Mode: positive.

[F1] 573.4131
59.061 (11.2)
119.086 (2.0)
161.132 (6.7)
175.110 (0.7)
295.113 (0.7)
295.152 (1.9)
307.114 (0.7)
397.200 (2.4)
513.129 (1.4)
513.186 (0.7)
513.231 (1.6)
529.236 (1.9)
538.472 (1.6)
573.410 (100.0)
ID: Small ions: 161.132 C12H17+, 119.086 C9H11+, 59.061 C2H7N2+. Elutes at 246 s.

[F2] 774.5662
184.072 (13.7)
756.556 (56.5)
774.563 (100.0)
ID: Main product ions: 756.556 C42H79NO8P+, 184.072 C5H15NO4P+. Tentatively the lipid PC 34:2;O (C42H80NO9P, [M+H]+). Elutes at 266 s.

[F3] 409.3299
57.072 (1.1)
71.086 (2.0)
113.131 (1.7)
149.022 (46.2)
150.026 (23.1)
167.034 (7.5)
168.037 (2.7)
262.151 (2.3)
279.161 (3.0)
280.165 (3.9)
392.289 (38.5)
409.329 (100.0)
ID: Best ion formula, uncertain: C23H46NaO4+. Another ion of the same compound would help confirm this. Elutes at 244 s.

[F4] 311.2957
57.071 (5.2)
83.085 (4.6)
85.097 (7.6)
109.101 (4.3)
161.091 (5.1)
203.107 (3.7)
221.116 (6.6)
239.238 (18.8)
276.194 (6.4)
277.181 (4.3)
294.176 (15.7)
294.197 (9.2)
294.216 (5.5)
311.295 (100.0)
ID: Best ion formula, uncertain: C20H39O2+. Elutes at 239 s.

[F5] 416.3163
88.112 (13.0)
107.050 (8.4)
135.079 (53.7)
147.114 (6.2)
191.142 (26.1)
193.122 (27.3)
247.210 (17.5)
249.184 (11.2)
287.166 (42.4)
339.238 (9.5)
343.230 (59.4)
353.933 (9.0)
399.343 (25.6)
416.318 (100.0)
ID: Small ions: 107.050 C7H7O+, 88.112 C5H14N+. Elutes at 265 s.

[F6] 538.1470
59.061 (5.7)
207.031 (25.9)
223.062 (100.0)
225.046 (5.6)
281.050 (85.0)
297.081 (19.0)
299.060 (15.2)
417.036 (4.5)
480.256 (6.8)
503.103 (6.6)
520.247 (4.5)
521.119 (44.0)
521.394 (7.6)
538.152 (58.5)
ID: Precursor loses NH3 to 521.119. Small ions: 59.061 C2H7N2+. Elutes at 268 s.

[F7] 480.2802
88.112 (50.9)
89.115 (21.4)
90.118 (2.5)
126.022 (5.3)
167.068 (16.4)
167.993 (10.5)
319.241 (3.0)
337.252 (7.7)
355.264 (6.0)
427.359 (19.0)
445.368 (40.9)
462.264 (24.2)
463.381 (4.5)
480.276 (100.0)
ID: Best ion formula, uncertain: C26H42NO5S+. Another ion of the same compound would help confirm this. Elutes at 230 s.

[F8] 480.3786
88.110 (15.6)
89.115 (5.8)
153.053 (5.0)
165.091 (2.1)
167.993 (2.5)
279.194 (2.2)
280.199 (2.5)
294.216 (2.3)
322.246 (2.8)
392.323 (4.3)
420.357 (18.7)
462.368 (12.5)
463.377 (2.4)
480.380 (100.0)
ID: Precursor loses C2H4O2 to 420.357. Elutes at 252 s.

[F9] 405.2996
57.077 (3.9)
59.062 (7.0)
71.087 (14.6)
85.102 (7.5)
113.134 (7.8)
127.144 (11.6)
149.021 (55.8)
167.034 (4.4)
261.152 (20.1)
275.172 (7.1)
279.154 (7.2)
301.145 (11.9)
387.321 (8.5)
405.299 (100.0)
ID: Composition C25H41O4+; not identified further. A better scan would help confirm this. Elutes at 264 s.

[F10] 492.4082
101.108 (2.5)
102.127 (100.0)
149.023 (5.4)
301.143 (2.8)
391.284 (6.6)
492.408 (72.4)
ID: Best ion formula, uncertain: C30H54NO4+. Elutes at 245 s.

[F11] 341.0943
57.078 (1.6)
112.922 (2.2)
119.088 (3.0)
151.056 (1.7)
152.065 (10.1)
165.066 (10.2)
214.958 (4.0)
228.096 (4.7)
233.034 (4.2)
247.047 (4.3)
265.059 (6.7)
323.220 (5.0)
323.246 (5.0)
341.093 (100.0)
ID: Likely formula C19H17O4P ([M+H]+, ion C19H18O4P+). Elutes at 224 s.

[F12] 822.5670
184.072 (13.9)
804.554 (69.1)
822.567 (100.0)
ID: Main product ions: 804.554 C46H79NO8P+, 184.072 C5H15NO4P+. Probably PC 38:6;O, C46H80NO9P, as [M+H]+. Elutes at 266 s.

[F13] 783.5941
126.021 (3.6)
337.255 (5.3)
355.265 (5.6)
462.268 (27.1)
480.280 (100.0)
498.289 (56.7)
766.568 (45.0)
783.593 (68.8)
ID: Assigned ions: 766.568 C44H80NO7S+, 498.289 C26H44NO6S+, 355.265 C21H39O2S+, 337.255 C21H37OS+. Likely formula C44H79NO7S ([M+NH4]+, ion C44H83N2O7S+). Elutes at 273 s.

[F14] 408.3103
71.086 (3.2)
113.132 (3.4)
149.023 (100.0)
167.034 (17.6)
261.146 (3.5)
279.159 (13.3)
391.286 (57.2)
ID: Peaks explained: 391.286 C24H39O4+, 167.034 C8H7O4+, 149.023 C8H5O3+. Likely formula C24H38O4 ([M+NH4]+, ion C24H42NO4+). Likely class: Benzene and substituted derivatives. Elutes at 219 s.
Structure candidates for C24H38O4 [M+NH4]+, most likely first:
Bis(2-ethylhexyl) terephthalate, CCCCC(CC)COC(=O)c1ccc(C(=O)OCC(CC)CCCC)cc1, p=0.30
bis(2-ethylhexyl) benzene-1,3-dicarboxylate, CCCCC(CC)COC(=O)c1cccc(C(=O)OCC(CC)CCCC)c1, p=0.09
dioctyl benzene-1,4-dicarboxylate, CCCCCCCCOC(=O)c1ccc(C(=O)OCCCCCCCC)cc1, p=0.06
bis(6-methylheptyl) benzene-1,3-dicarboxylate, CC(C)CCCCCOC(=O)c1cccc(C(=O)OCCCCCC(C)C)c1, p=0.04
dioctyl benzene-1,3-dicarboxylate, CCCCCCCCOC(=O)c1cccc(C(=O)OCCCCCCCC)c1, p=0.04
other, p=0.47

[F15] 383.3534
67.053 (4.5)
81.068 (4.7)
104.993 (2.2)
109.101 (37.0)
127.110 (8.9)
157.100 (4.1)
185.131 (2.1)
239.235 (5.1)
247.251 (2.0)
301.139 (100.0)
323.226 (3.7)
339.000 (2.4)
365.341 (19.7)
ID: Fragments: 365.341 C24H45O2+, 127.110 C8H15O+, 109.101 C8H13+. Best ion formula, uncertain: C24H47O3+. Elutes at 222 s.

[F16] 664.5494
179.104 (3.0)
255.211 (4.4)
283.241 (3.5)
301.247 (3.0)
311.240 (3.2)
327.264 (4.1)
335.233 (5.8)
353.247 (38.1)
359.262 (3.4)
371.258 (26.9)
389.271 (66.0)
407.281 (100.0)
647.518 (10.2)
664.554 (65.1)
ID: Assigned ions: 647.518 C40H71O6+, 407.281 C24H39O5+, 353.247 C24H33O2+. Best ion formula, uncertain: C40H74NO6+. Elutes at 233 s.

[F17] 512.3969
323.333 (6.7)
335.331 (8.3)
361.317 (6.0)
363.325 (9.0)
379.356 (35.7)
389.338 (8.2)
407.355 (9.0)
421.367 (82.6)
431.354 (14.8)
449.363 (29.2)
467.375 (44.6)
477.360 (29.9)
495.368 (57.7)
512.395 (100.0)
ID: Main product ions: 495.368 C29H51O6+, 467.375 C28H51O5+, 421.367 C27H49O3+, 379.356 C25H47O2+. Likely formula C29H50O6 ([M+NH4]+, ion C29H54NO6+). Elutes at 232 s.

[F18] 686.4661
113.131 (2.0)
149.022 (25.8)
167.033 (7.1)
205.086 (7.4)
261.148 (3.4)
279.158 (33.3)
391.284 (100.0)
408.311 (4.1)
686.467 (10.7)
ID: Best ion formula, uncertain: C40H64NO8+. Another ion of the same compound would help confirm this. Elutes at 244 s.

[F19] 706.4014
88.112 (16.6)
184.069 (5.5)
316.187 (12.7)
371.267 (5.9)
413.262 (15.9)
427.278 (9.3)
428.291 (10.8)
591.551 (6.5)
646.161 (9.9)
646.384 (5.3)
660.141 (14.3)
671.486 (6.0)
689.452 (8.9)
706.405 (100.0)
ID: Small ions: 88.112 C5H14N+. Elutes at 264 s.

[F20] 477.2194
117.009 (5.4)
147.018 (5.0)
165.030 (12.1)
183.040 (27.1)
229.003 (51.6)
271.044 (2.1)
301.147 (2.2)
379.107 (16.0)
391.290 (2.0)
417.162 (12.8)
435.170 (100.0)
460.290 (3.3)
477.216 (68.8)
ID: Fragments: 435.170 C19H33O7P2+, 379.107 C15H25O7P2+, 165.030 C5H10O4P+. Best ion formula, uncertain: C22H39O7P2+. Likely class: Benzene and substituted derivatives. Elutes at 243 s.

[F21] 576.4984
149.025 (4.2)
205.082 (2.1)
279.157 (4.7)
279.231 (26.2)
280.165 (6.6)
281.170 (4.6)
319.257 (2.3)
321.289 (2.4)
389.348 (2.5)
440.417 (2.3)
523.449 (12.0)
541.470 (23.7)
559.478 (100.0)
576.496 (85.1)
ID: Composition C36H66NO4+; not identified further. A better scan would help confirm this. Elutes at 265 s.

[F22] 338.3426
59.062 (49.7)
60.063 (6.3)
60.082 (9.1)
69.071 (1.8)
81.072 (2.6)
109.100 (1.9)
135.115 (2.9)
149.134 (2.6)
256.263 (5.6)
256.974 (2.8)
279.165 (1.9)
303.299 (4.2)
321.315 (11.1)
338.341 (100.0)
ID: Composition C22H44NO+; not identified further. Elutes at 262 s.

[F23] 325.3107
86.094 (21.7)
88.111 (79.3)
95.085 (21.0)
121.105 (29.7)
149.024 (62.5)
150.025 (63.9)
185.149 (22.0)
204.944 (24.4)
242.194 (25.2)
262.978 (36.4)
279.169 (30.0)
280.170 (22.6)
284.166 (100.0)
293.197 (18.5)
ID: Best ion formula, uncertain: C21H41O2+. A better scan would help confirm this. Elutes at 247 s.

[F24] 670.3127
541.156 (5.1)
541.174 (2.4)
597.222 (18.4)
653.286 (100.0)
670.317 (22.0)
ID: Ranked ion formulas (unconfirmed): C38H44N3O8+ 0.15; C35H45FN3O9+ 0.10. Elutes at 225 s.

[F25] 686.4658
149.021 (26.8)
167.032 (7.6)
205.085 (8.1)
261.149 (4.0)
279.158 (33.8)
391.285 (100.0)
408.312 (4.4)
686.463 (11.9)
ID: Best ion formula, uncertain: C40H64NO8+. Another ion of the same compound would help confirm this. Elutes at 222 s.

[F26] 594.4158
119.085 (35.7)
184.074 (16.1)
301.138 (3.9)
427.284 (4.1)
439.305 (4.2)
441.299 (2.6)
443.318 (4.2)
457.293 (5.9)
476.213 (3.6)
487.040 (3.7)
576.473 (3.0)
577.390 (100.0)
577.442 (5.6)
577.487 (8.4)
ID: Ranked ion formulas (unconfirmed): C37H56NO5+ 0.39. Elutes at 265 s.

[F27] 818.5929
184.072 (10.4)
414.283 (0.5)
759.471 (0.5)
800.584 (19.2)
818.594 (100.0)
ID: Best ion formula, uncertain: C44H85NO10P+. A better scan would help confirm this. Elutes at 254 s.

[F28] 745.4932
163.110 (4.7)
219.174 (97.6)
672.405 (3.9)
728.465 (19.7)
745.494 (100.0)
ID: Fragment formulas: 728.465 C44H62N3O6+, 219.174 C15H23O+. [M+NH4]+ of C44H61N3O6; best candidate, uncertain: CC(C)(C)c1cc(Cn2c(=O)n(Cc3cc(C(C)(C)C)c(O)c(C(C)(C)C)c3)c(=O)n(Cc3cc(C(C)(C)C)c(O)c(C(C)(C)C)c3)c2=O)ccc1O. Likely class: Benzene and substituted derivatives. Elutes at 256 s.
Structure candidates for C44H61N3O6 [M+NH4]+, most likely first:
CC(C)(C)c1cc(Cn2c(=O)n(Cc3cc(C(C)(C)C)c(O)c(C(C)(C)C)c3)c(=O)n(Cc3cc(C(C)(C)C)c(O)c(C(C)(C)C)c3)c2=O)ccc1O, p=0.67
other, p=0.33

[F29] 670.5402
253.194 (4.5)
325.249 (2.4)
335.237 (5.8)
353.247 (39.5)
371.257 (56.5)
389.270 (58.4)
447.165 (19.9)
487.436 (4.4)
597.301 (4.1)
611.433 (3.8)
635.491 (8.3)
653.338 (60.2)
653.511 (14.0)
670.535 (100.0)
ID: Fragments: 653.511 C42H69O5+, 389.270 C24H37O4+, 371.257 C24H35O3+, 353.247 C24H33O2+. Likely formula C42H68O5 ([M+NH4]+, ion C42H72NO5+). Likely class: Steroids and steroid derivatives. Elutes at 263 s.

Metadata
Sample origin: Mus musculus
Sample metadata: strain: C57BL/6; treatment: high-fat diet, diet reversed to control; material: plasma; time: 24 weeks of age
Dataset: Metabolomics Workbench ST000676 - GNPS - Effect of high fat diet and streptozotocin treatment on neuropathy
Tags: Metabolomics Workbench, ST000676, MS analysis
